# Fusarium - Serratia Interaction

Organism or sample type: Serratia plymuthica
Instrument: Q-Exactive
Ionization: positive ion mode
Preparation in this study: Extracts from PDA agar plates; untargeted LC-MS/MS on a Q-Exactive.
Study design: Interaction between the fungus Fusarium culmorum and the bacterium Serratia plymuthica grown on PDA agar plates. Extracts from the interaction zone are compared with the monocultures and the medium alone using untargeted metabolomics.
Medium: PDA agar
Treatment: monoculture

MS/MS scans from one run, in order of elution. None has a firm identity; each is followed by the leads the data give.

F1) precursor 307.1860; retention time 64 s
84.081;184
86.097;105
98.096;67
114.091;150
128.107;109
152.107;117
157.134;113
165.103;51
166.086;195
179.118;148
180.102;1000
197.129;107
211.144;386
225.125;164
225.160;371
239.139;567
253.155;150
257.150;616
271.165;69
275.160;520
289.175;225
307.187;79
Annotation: C13H27N2O6+; most likely C13H26N2O6 as [M+H]+. No structure assigned. This scan alone may not settle the call.
Possible structures for C13H26N2O6 [M+H]+ (probability): CC(=O)NCCCCCNCC(=O)C(O)C(O)C(O)CO (in silico) (0.13); not listed (0.87)
Annotated peaks: 84.081: C5H10N+; 86.097: C5H12N+; 98.096: C6H12N+; 114.091: C6H12NO+; 128.107: C7H14NO+; 152.107: C9H14NO+; 157.134: C8H17N2O+; 165.103: C9H13N2O+; 166.086: C9H12NO2+; 179.118: C10H15N2O+; 180.102: C10H14NO2+; 197.129: C10H17N2O2+; 211.144: C11H19N2O2+; 225.125: C11H17N2O3+; 225.160: C12H21N2O2+; 239.139: C12H19N2O3+; 253.155: C13H21N2O3+; 257.150: C12H21N2O4+; 271.165: C13H23N2O4+; 275.160: C12H23N2O5+; 289.175: C13H25N2O5+; 307.187: precursor

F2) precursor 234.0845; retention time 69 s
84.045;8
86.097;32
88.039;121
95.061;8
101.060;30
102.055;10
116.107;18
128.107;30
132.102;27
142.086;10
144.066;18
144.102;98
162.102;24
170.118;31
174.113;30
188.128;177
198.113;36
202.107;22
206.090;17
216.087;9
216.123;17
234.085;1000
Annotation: Ion formula C9H13N3NaO3+; adduct and structure open. Another ion of the same compound would help confirm this.

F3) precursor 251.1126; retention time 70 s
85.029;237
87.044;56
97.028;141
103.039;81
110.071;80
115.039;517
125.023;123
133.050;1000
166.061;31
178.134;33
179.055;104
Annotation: C10H19O7+; most likely C10H18O7 as [M+H]+. No structure assigned.
Annotated peaks: 85.029: C4H5O2+; 87.044: C4H7O2+; 97.028: C5H5O2+; 103.039: C4H7O3+; 115.039: C5H7O3+; 125.023: C6H5O3+; 133.050: C5H9O4+; 179.055: C6H11O6+

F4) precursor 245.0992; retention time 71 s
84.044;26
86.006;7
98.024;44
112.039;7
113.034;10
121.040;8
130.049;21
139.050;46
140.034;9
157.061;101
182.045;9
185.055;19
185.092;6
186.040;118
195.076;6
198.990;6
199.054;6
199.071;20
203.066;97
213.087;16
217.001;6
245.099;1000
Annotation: Fragments with one fitting formula: 139.050 C6H7N2O2+, 113.034 C4H5N2O2+, 112.039 C5H6NO2+, 98.024 C4H4NO2+, 84.044 C4H6NO+. No formula scored well. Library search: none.

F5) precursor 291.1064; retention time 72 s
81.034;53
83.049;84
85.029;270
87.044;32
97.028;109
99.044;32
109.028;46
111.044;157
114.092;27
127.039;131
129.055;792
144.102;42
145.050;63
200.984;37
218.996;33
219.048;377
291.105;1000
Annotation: Best ion formula, uncertain: C10H20NaO8+.
Annotated peaks: 81.034: C5H5O+; 83.049: C5H7O+; 85.029: C4H5O2+; 87.044: C4H7O2+; 97.028: C5H5O2+; 99.044: C5H7O2+; 109.028: C6H5O2+; 111.044: C6H7O2+; 127.039: C6H7O3+; 129.055: C6H9O3+; 145.050: C6H9O4+; 219.048: C6H12NaO7+; 291.105: precursor

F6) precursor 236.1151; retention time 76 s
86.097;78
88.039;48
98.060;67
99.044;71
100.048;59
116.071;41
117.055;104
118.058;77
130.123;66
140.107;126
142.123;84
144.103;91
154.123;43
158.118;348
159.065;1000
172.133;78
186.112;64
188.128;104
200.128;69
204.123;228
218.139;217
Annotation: Fragments with one fitting formula: 172.133 C9H18NO2+, 158.118 C8H16NO2+, 144.103 C7H14NO2+, 140.107 C8H14NO+, 130.123 C7H16NO+, 117.055 C5H9O3+, 99.044 C5H7O2+, 98.060 C5H8NO+, 86.097 C5H12N+. No formula scored well. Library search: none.

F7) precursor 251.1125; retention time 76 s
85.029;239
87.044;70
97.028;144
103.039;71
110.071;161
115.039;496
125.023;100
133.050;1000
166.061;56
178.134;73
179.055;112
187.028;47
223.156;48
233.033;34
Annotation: C10H19O7+; most likely C10H18O7 as [M+H]+. No structure assigned.
Annotated peaks: 85.029: C4H5O2+; 87.044: C4H7O2+; 97.028: C5H5O2+; 103.039: C4H7O3+; 115.039: C5H7O3+; 125.023: C6H5O3+; 133.050: C5H9O4+; 179.055: C6H11O6+

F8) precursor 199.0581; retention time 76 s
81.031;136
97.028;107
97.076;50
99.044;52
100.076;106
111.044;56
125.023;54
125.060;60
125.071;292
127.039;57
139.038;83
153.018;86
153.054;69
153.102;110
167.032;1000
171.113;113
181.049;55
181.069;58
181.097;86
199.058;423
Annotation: Best ion formula, uncertain: C7H12NaO5+.
Annotated peaks: 81.031: C3H6NaO+; 97.028: C5H5O2+; 99.044: C5H7O2+; 111.044: C6H7O2+; 125.023: C6H5O3+; 125.060: C7H9O2+; 127.039: C6H7O3+; 139.038: C7H7O3+; 167.032: C6H8NaO4+; 199.058: precursor

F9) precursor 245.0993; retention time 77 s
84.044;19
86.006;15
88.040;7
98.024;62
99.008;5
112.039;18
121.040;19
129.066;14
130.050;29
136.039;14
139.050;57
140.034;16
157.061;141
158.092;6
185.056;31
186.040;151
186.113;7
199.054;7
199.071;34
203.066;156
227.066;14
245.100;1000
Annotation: Fragments with one fitting formula: 139.050 C6H7N2O2+, 129.066 C5H9N2O2+, 112.039 C5H6NO2+, 98.024 C4H4NO2+, 84.044 C4H6NO+. No formula scored well. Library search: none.

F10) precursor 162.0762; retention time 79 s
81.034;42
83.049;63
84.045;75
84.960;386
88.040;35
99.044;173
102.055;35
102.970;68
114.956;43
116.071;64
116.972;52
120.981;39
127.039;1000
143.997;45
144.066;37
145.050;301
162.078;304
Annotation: C6H12NO4+; most likely C6H8O4 as [M+NH4]+. No structure assigned.
Annotated peaks: 81.034: C5H5O+; 83.049: C5H7O+; 99.044: C5H7O2+; 127.039: C6H7O3+; 145.050: C6H9O4+; 162.078: precursor

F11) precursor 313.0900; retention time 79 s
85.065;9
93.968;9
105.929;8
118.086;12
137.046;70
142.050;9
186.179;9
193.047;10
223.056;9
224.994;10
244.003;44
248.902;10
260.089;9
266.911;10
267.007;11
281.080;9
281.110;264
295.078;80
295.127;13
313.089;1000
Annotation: Best ion formula, uncertain: C12H18NaO8+. Another ion of the same compound would help confirm this.

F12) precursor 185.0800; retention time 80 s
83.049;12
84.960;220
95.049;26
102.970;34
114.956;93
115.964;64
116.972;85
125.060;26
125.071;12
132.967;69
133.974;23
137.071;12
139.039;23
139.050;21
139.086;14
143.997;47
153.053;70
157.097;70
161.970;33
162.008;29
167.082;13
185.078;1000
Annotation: Losses from the precursor: CH4O to 153.053, C2H6O to 139.039, C2H4O2 to 125.060. Fragments with one fitting formula: 139.050 C6H7N2O2+, 83.049 C5H7O+. No formula scored well. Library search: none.

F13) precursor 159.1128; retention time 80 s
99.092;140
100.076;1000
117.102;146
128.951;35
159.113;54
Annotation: Likely N-(3-acetamidopropyl)acetamide, CC(=O)NCCCNC(C)=O (C7H14N2O2, [M+H]+).
Possible structures for C7H14N2O2 [M+H]+ (probability): N-(3-acetamidopropyl)acetamide, CC(=O)NCCCNC(C)=O (0.71); not listed (0.29)
Annotated peaks: 99.092: C5H11N2+; 100.076: C5H10NO+ from *CCCNC(C)=O; 117.102: C5H13N2O+; 159.113: precursor

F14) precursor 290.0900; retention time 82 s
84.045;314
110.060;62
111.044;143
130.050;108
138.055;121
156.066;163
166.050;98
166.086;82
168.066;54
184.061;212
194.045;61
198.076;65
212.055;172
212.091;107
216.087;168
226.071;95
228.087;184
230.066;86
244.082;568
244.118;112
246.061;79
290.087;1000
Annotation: Best ion formula, uncertain: C11H16NO8+.
Annotated peaks: 84.045: C4H6NO+; 110.060: C6H8NO+; 111.044: C6H7O2+; 130.050: C5H8NO3+; 138.055: C7H8NO2+; 156.066: C7H10NO3+; 166.050: C8H8NO3+; 166.086: C9H12NO2+; 168.066: C8H10NO3+; 184.061: C8H10NO4+; 194.045: C9H8NO4+; 198.076: C9H12NO4+; 212.055: C9H10NO5+; 212.091: C10H14NO4+; 216.087: C9H14NO5+; 226.071: C10H12NO5+; 228.087: C10H14NO5+; 230.066: C9H12NO6+; 244.082: C10H14NO6+; 246.061: C9H12NO7+; 290.087: precursor

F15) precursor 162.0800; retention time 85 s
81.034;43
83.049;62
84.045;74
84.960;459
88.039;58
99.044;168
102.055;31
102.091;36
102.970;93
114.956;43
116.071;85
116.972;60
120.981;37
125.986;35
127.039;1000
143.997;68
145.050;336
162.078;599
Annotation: No formula scored well. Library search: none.

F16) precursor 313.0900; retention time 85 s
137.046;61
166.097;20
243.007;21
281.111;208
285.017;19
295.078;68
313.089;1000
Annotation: Best ion formula, uncertain: C12H18NaO8+. This scan alone may not settle the call.

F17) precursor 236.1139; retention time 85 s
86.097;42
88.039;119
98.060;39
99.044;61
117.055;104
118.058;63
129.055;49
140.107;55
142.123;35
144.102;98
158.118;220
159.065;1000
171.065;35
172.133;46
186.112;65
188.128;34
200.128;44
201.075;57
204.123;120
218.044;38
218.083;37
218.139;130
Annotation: Best ion formula, uncertain: C9H18NO6+. This scan alone may not settle the call.
Annotated peaks: 99.044: C5H7O2+; 117.055: C5H9O3+; 129.055: C6H9O3+; 158.118: C8H16NO2+; 159.065: C7H11O4+; 201.075: C9H13O5+

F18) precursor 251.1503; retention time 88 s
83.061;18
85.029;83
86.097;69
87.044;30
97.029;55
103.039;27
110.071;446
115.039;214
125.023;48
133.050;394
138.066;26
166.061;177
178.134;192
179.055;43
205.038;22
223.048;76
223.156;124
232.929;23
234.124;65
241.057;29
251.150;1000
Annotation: C12H19N4O2+; most likely C12H18N4O2 as [M+H]+. No structure assigned.
Possible structures (probability): Cyclo(histidyl-leucyl), CC(C)CC1NC(=O)C(Cc2cnc[nH]2)NC1=O as [M+H]+ (0.15); Histidinyl-Leucine, CC(C)CC(NC(=O)C(N)Cc1c[nH]cn1)C(=O)O as [M+H-H2O]+ (0.07); CCC(C)C1NC(=O)C(Cc2cnc[nH]2)NC1=O as [M+H]+ (in silico) (0.03); not listed (0.75)
Annotated peaks: 83.061: C4H7N2+; 85.029: C4H5O2+; 86.097: C5H12N+; 87.044: C4H7O2+; 97.029: C5H5O2+; 110.071: C5H8N3+; 138.066: C6H8N3O+; 166.061: C7H8N3O2+; 178.134: C10H16N3+; 223.156: C11H19N4O+; 234.124: C12H16N3O2+; 251.150: precursor

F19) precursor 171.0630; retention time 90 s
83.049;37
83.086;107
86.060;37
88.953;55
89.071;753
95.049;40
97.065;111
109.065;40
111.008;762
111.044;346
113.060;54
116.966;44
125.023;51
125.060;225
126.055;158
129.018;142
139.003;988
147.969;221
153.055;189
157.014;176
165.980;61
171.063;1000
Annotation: Best ion formula, uncertain: C6H12NaO4+. The call may need more than this one scan.

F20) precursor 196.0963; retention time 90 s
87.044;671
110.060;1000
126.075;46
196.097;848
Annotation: C10H14NO3+; most likely C10H13NO3 as [M+H]+. No structure assigned.
Annotated peaks: 87.044: C4H7O2+; 110.060: C6H8NO+; 196.097: precursor

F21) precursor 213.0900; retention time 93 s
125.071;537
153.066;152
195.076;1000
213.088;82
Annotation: Best ion formula, uncertain: C9H13N2O4+.
Annotated peaks: 125.071: C6H9N2O+; 153.066: C7H9N2O2+; 195.076: C9H11N2O3+; 213.088: precursor

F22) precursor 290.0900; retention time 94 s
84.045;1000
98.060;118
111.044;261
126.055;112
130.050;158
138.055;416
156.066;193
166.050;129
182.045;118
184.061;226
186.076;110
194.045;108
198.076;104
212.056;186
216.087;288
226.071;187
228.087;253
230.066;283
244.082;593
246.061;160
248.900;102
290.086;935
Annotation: Best ion formula, uncertain: C11H16NO8+.
Annotated peaks: 84.045: C4H6NO+; 98.060: C5H8NO+; 111.044: C6H7O2+; 126.055: C6H8NO2+; 130.050: C5H8NO3+; 138.055: C7H8NO2+; 156.066: C7H10NO3+; 166.050: C8H8NO3+; 182.045: C8H8NO4+; 184.061: C8H10NO4+; 186.076: C8H12NO4+; 194.045: C9H8NO4+; 198.076: C9H12NO4+; 212.056: C9H10NO5+; 216.087: C9H14NO5+; 226.071: C10H12NO5+; 228.087: C10H14NO5+; 230.066: C9H12NO6+; 244.082: C10H14NO6+; 246.061: C9H12NO7+; 290.086: precursor
